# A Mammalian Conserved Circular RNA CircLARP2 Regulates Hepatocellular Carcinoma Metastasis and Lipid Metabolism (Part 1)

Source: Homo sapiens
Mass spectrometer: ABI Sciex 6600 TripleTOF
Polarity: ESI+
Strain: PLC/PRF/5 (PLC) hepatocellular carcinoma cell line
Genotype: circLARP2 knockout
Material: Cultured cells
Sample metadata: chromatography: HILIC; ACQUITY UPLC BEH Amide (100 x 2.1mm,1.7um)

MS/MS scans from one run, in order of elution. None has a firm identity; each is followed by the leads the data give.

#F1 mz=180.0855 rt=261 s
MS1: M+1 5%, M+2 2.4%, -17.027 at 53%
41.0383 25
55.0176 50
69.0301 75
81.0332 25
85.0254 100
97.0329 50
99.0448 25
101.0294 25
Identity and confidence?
Low-mass fragments fit 41.0383 C3H5+.

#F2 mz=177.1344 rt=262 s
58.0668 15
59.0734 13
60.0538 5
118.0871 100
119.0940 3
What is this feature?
Ion formula probably C6H17N4O2+. The spectrum may be mixed.
Annotated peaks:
- 118.0871 = C5H12NO2+ (loss of CH5N3)

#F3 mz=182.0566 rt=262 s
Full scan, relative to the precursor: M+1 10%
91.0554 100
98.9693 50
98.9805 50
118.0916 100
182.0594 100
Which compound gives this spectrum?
Ion formula probably C7H13KNO2+. This ion alone may not settle the call.

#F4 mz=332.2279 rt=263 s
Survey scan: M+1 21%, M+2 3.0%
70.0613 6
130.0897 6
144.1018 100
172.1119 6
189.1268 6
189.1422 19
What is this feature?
Unassigned.

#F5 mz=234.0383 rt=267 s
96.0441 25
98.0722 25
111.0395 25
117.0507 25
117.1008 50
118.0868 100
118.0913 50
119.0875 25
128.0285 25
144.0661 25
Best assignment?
No confident match or formula.

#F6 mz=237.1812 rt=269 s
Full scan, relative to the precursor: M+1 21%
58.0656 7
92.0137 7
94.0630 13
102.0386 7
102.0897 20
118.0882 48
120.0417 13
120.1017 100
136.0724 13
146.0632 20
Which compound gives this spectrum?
Ion formula probably C10H25N2O4+. The call may need more than this one scan.
Annotated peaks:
- 58.0656 = C3H8N+
- 102.0897 = C5H12NO+
- 120.1017 = C5H14NO2+

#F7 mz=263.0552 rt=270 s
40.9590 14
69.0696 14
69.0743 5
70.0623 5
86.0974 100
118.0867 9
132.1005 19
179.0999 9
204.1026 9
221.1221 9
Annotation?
Low-mass fragments fit 118.0867 C5H12NO2+, 86.0974 C5H12N+. The spectrum may be mixed.

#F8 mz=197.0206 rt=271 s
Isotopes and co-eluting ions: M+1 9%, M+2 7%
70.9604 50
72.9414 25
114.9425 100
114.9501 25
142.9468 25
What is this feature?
Ion formula probably C7H10KO4+.

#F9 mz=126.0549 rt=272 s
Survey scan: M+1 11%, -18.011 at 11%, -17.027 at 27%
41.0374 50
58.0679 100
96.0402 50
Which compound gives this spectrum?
Ion formula probably C6H8NO2+. Some main peaks are unassigned, so the spectrum may be mixed.

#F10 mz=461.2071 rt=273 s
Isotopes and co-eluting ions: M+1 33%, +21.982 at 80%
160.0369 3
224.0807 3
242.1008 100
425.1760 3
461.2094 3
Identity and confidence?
[2M+Na]+ of C9H17NO5; best candidate, uncertain: pantothenic acid, CC(C)(CO)C(O)C(=O)NCCC(=O)O. This ion alone may not settle the call.

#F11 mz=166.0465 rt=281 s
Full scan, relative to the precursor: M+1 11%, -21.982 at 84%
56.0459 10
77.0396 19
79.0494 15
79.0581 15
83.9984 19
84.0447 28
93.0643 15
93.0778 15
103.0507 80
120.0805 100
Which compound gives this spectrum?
Ion formula probably C6H9NNaO3+. This ion alone may not settle the call. Some main peaks are unassigned, so the spectrum may be mixed.

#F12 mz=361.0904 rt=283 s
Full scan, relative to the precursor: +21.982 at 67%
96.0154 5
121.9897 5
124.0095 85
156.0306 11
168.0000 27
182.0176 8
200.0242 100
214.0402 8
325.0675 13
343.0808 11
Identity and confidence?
Mass differences fit H2O to 343.0808, 2 H2O to 325.0675.

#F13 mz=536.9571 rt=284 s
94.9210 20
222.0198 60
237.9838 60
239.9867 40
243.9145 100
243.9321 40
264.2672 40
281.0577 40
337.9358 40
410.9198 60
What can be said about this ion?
Likely inorganic or metal-containing ion.

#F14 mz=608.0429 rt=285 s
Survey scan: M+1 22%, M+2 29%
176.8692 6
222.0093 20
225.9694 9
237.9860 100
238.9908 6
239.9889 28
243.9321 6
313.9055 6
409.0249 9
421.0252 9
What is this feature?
Likely inorganic or metal-containing ion. A better scan would help confirm this.

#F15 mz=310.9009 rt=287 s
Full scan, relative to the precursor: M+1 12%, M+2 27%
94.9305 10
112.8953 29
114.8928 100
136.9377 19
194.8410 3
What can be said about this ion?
Likely inorganic or metal-containing ion.

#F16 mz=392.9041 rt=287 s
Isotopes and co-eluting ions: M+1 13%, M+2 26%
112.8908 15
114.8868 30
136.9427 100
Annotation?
Likely inorganic or metal-containing ion. A better scan would help confirm this.

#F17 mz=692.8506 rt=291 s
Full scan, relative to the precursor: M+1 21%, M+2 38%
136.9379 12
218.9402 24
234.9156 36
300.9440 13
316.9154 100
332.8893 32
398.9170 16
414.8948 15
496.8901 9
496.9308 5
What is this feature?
Likely inorganic or metal-containing ion.

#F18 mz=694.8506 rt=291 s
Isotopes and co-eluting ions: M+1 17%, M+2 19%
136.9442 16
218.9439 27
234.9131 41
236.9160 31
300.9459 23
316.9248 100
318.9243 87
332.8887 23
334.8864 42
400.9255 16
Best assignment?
Likely inorganic or metal-containing ion.

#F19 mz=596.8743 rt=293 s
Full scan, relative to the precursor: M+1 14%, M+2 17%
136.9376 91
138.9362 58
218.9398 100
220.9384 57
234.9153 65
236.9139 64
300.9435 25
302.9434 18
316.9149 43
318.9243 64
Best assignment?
Likely inorganic or metal-containing ion.

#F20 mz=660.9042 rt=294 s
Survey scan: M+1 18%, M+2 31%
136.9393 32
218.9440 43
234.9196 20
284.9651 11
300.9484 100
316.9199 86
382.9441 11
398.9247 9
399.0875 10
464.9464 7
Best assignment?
Likely inorganic or metal-containing ion. A better scan would help confirm this.

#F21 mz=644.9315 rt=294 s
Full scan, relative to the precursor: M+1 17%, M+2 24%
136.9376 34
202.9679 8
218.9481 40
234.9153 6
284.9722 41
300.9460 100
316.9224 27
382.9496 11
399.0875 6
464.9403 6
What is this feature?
Likely inorganic or metal-containing ion.

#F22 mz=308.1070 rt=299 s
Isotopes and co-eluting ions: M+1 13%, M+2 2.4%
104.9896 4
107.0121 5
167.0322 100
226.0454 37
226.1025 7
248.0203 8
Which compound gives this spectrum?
Ranked ion formulas (unconfirmed): C12H23NO4PS+ (score 0.32, explains 86%).

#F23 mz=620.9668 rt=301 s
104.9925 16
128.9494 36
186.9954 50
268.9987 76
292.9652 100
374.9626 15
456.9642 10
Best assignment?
Likely inorganic or metal-containing ion. A better scan would help confirm this.

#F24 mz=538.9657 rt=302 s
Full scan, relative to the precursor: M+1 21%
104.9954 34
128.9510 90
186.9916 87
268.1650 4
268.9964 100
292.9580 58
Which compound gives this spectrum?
Likely inorganic or metal-containing ion. A better scan would help confirm this.

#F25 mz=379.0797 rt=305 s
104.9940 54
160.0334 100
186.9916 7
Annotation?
Ranked ion formulas (unconfirmed): C13H19N2O9S+ (score 0.21, explains 100%).

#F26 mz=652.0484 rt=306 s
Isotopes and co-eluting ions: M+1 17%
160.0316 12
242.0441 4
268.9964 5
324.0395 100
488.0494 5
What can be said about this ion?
Ranked ion formulas (unconfirmed): C17H23N3O22P+ (score 0.14, explains 100%).

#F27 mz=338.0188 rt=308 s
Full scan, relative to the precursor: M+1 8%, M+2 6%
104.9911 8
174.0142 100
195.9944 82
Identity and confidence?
Ranked ion formulas (unconfirmed): C9H13N3O7PS+ (score 0.18, explains 100%).

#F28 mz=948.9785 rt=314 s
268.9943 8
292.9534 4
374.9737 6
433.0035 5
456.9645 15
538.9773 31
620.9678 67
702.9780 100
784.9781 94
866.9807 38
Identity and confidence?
Probably not a sample metabolite as such: salt cluster ion, C20H33O24Na11K+.

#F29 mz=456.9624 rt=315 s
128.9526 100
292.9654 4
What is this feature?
Likely inorganic or metal-containing ion.

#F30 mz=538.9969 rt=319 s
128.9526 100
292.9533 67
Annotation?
Likely inorganic or metal-containing ion.

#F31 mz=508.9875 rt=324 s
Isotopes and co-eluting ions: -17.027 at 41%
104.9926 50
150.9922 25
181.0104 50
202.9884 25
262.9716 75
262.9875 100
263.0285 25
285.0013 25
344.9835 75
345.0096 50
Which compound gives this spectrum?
Likely inorganic or metal-containing ion. A better scan would help confirm this.

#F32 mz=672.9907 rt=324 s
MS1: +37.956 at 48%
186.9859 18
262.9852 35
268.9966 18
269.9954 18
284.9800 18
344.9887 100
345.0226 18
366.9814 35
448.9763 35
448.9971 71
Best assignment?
Ranked ion formulas (unconfirmed): C28H17O16S2+ (score 0.08, explains 100%).

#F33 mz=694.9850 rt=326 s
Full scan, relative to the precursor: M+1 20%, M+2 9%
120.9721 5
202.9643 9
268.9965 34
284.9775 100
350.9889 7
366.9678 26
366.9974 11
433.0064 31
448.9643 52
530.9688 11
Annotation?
Likely inorganic or metal-containing ion. A better scan would help confirm this.

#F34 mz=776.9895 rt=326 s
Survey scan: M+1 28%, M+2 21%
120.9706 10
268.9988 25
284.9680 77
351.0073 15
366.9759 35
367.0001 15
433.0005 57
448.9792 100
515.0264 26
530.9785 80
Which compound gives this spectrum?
Probably not a sample metabolite as such: salt cluster ion, C18H27O18Na9K+.
